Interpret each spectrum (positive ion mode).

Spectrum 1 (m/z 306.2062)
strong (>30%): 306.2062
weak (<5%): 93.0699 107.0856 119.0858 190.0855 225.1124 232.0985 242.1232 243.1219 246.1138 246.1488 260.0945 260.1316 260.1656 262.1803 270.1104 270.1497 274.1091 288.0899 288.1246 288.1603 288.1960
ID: Low-mass fragments fit 119.0858 C9H11+, 107.0856 C8H11+, 93.0699 C7H9+. Retention time: 3.9 min.

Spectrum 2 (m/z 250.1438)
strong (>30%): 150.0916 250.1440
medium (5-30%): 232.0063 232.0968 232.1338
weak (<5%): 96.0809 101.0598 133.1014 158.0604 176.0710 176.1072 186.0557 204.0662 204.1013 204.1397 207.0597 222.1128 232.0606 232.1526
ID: Low-mass fragments fit 150.0916 C9H12NO+, 101.0598 C5H9O2+. Retention time: 3.9 min.

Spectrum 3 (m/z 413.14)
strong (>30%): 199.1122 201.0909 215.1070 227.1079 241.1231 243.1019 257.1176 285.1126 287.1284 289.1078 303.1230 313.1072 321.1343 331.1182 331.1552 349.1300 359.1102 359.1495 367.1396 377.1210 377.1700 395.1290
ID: Probably not a sample metabolite as such: calcium adduct ion, CaC14H31NO8S+. This scan alone may not settle the call. Confidence 0.84. Retention time: 3.9 min.

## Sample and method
Source given for the study: environmental samples
Acquired on: Q Exactive
Study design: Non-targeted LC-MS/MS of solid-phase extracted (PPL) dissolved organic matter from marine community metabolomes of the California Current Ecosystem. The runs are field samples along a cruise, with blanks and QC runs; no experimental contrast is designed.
Sample metadata: method: C18 reverse phase, positive ESI, Q Exactive; extract: PPL solid-phase extraction, methanol elution; material: seawater dissolved organic matter
Study: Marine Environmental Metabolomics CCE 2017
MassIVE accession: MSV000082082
